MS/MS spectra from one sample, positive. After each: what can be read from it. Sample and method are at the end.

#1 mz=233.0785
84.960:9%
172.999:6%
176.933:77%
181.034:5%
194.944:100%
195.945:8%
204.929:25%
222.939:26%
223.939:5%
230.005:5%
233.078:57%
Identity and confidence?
Reads as inorganic or metal-containing ion. Eluted at 13 s.

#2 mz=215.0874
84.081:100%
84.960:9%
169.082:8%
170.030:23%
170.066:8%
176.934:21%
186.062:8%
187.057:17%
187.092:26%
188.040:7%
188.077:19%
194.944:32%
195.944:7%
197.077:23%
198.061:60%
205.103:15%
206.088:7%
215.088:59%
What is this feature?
Precursor loses NH3 to 198.061, H2O to 197.077, CO to 187.092, C2H7N to 170.030. No formula scored well. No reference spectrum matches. Eluted at 13 s.

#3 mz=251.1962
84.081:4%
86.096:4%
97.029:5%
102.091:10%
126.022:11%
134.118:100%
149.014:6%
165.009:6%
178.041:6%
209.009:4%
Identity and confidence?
Ion formula C11H27N2O4+; adduct and structure open. Likely class: Carboxylic acids and derivatives. This scan alone may not settle the call. Eluted at 15 s.
Assigned peaks: 84.081 C5H10N+ | 86.096 C5H12N+ | 97.029 C5H5O2+ | 102.091 C5H12NO+ | 134.118 C6H16NO2+
Chance of each structure for C11H23NO4 [M+NH4]+: tert-butyl N,N-bis(2-methoxyethyl)carbamate, COCCN(CCOC)C(=O)OC(C)(C)C 25% | none of these 75%

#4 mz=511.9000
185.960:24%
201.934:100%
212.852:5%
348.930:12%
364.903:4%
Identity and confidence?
Reads as inorganic or metal-containing ion. Eluted at 16 s.

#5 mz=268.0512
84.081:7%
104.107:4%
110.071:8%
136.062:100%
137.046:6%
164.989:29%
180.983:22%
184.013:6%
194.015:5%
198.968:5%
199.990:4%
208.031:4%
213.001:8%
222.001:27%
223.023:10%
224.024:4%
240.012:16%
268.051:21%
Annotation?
Ion formula C9H15KN3O2S+; adduct and structure open. Another ion of the same compound would help confirm this. Eluted at 17 s.

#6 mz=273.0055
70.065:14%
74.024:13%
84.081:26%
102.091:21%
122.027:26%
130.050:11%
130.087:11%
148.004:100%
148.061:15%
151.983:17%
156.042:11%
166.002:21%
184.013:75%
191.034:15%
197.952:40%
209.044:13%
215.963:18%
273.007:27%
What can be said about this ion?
By mass alone: 70.065 C4H8N+. No formula scored well. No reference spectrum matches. Eluted at 18 s.

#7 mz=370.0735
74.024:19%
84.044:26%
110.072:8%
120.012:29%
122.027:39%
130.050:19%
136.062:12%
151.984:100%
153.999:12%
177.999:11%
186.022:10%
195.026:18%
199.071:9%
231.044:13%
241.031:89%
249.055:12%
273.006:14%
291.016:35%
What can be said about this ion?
[M+H]+ of C11H19N3O7S2; best candidate, uncertain: NC(CCC(=O)NC(CSSCC(N)C(=O)O)C(=O)O)C(=O)O. Eluted at 19 s.
Assigned peaks: 74.024 C2H4NO2+ | 84.044 C4H6NO+ | 110.072 C5H8N3+ | 120.012 C3H6NO2S+ | 122.027 C3H8NO2S+ | 130.050 C5H8NO3+ | 186.022 C7H8NO3S+ | 199.071 C8H11N2O4+ | 231.044 C8H11N2O4S+ | 241.031 C6H13N2O4S2+ | 249.055 C8H13N2O5S+
Chance of each structure for C11H19N3O7S2 [M+H]+: NC(CCC(=O)NC(CSSCC(N)C(=O)O)C(=O)O)C(=O)O 61% | none of these 39%

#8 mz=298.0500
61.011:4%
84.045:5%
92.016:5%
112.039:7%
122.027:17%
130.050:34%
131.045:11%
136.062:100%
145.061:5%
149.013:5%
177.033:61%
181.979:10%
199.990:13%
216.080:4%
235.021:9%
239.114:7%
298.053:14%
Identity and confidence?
By mass alone: 130.050 C5H8NO3+, 112.039 C5H6NO2+. No formula scored well. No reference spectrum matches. Eluted at 19 s.

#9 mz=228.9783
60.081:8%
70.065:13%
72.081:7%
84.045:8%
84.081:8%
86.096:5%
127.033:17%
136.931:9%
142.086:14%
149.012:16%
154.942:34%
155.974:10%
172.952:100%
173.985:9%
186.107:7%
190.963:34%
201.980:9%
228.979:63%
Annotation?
Reads as inorganic or metal-containing ion. This scan alone may not settle the call. Eluted at 20 s.

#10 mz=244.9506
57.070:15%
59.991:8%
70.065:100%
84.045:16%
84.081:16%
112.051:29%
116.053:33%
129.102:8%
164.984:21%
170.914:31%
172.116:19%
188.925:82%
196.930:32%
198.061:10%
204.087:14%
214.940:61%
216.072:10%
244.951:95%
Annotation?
Reads as inorganic or metal-containing ion. This scan alone may not settle the call. Eluted at 21 s.

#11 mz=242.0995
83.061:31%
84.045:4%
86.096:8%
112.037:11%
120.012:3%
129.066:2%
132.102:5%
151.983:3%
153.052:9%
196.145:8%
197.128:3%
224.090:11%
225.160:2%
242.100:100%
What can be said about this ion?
Ion formula C9H17NNaO5+; adduct and structure open. Eluted at 32 s.
Assigned peaks: 84.045 C4H6NO+ | 86.096 C5H12N+ | 112.037 C3H7NNaO2+ | 132.102 C6H14NO2+ | 153.052 C6H10NaO3+ (C3H7NO2 lost) | 224.090 C9H15NNaO4+ (H2O lost) | 242.100 C9H17NNaO5+ precursor

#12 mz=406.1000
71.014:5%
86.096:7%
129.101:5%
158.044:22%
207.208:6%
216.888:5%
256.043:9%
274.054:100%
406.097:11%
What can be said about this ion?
By mass alone: 86.096 C5H12N+. No formula scored well. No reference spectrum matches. Eluted at 34 s.

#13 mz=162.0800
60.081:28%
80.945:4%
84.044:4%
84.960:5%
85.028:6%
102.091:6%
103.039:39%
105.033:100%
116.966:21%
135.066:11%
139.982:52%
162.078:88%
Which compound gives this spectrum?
By mass alone: 102.091 C5H12NO+, 60.081 C3H10N+. No formula scored well. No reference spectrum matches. Eluted at 34 s.

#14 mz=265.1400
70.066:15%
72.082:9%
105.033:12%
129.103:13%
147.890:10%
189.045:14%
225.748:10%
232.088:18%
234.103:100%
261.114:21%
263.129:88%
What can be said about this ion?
By mass alone: 129.103 C6H13N2O+, 70.066 C4H8N+. No formula scored well. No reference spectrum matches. Eluted at 36 s.

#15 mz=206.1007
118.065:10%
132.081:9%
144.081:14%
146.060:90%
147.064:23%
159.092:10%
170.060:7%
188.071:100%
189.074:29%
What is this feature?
Likely Tryptophan, NC(Cc1c[nH]c2ccccc12)C(=O)O (C11H12N2O2, [M+H]+). The selected precursor is its M+1 isotope peak. Eluted at 51 s.

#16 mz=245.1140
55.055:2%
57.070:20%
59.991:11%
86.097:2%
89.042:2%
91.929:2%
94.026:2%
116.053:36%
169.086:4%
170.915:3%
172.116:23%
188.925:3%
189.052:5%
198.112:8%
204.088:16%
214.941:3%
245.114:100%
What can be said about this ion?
Ion formula probably C11H21N2S2+. Eluted at 66 s.
Assigned peaks: 55.055 C4H7+ | 57.070 C4H9+ | 59.991 CH2NS+ | 86.097 C5H12N+ | 89.042 C4H9S+ | 116.053 C5H10NS+ | 172.116 C9H18NS+ (C2H3NS lost) | 189.052 C7H13N2S2+ (C4H8 lost) | 204.088 C9H18NS2+ (C2H3N lost) | 245.114 C11H21N2S2+ precursor

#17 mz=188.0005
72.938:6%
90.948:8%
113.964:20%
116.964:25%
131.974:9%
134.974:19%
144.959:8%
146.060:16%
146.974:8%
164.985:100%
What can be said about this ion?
Reads as inorganic or metal-containing ion. Eluted at 76 s.

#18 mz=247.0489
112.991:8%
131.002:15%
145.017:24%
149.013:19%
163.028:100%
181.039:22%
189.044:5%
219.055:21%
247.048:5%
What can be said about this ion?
Reads as metal adduct ion. Eluted at 76 s.

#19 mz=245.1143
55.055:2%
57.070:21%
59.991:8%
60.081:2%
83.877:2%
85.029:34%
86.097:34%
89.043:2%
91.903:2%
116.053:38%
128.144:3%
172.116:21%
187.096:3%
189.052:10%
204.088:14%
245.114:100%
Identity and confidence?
Ion formula probably C11H21N2S2+. Eluted at 97 s.
Assigned peaks: 55.055 C4H7+ | 57.070 C4H9+ | 59.991 CH2NS+ | 60.081 C3H10N+ | 86.097 C5H12N+ | 89.043 C4H9S+ | 116.053 C5H10NS+ | 128.144 C8H18N+ | 172.116 C9H18NS+ (C2H3NS lost) | 189.052 C7H13N2S2+ (C4H8 lost) | 204.088 C9H18NS2+ (C2H3N lost) | 245.114 C11H21N2S2+ precursor

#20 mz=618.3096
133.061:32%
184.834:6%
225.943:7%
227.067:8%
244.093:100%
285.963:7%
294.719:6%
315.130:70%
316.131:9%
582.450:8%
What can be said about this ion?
Likely formula C25H43N7O11 ([M+H]+, ion C25H44N7O11+). This scan alone may not settle the call. Eluted at 126 s.
Assigned peaks: 133.061 C4H9N2O3+ | 227.067 C9H11N2O5+ | 244.093 C9H14N3O5+ | 315.130 C12H19N4O6+

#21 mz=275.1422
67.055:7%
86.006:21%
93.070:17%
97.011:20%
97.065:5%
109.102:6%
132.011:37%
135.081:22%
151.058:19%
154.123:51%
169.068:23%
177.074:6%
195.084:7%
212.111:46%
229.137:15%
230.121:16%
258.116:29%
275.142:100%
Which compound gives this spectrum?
Likely formula C12H22N2O3S ([M+H]+, ion C12H23N2O3S+). Eluted at 132 s.
Assigned peaks: 67.055 C5H7+ | 86.006 C3H4NS+ | 93.070 C7H9+ | 97.011 C5H5S+ | 97.065 C6H9O+ | 109.102 C8H13+ | 132.011 C4H6NO2S+ | 135.081 C9H11O+ | 151.058 C9H11S+ | 154.123 C9H16NO+ | 169.068 C9H13OS+ | 177.074 C11H13S+ (CH10N2O3 lost) | 195.084 C11H15OS+ (CH8N2O2 lost) | 212.111 C11H18NOS+ (CH5NO2 lost) | 229.137 C11H21N2OS+ (CH2O2 lost) | 230.121 C11H20NO2S+ (CH3NO lost) | 258.116 C12H20NO3S+ (NH3 lost) | 275.142 C12H23N2O3S+ precursor
Chance of each structure for C12H22N2O3S [M+H]+: NC(=O)CCCCCCCC1NC(C(=O)O)CS1 (in silico) 13% | none of these 87%

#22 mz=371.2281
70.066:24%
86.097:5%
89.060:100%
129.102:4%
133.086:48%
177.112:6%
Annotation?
By mass alone: 133.086 C6H13O3+, 89.060 C4H9O2+, 70.066 C4H8N+. Formula candidates: C17H31N4O5+ 0.42. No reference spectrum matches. Eluted at 147 s.

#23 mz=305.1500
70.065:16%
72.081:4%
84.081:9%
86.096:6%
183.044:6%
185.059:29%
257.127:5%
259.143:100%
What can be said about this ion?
By mass alone: 86.096 C5H12N+, 84.081 C5H10N+, 70.065 C4H8N+. No formula scored well. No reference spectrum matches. Eluted at 152 s.

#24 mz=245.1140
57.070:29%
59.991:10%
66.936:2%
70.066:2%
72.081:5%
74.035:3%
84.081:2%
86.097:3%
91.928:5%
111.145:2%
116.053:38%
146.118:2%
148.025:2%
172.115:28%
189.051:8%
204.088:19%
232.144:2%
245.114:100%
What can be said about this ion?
Ion formula probably C11H21N2S2+. Eluted at 163 s.
Assigned peaks: 57.070 C4H9+ | 59.991 CH2NS+ | 70.066 C4H8N+ | 72.081 C4H10N+ | 84.081 C5H10N+ | 86.097 C5H12N+ | 116.053 C5H10NS+ | 148.025 C5H10NS2+ (C6H11N lost) | 172.115 C9H18NS+ (C2H3NS lost) | 189.051 C7H13N2S2+ (C4H8 lost) | 204.088 C9H18NS2+ (C2H3N lost) | 245.114 C11H21N2S2+ precursor

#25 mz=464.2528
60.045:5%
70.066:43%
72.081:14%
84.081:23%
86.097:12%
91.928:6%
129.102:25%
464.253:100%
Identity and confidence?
Ion formula probably C25H35N3NaO4+. Another ion of the same compound would help confirm this. Eluted at 166 s.
Assigned peaks: 60.045 C2H6NO+ | 70.066 C4H8N+ | 72.081 C4H10N+ | 84.081 C5H10N+ | 86.097 C5H12N+ | 129.102 C6H13N2O+ | 464.253 C25H35N3NaO4+ precursor

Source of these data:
Species: Mus musculus
Instrument: Q Exactive
Sample: method: reverse phase C18, positive ESI, Q Exactive; extract: methanol-water (1:1); material: ileum
Study: ABX 3D Mouse Plates 1-16
MassIVE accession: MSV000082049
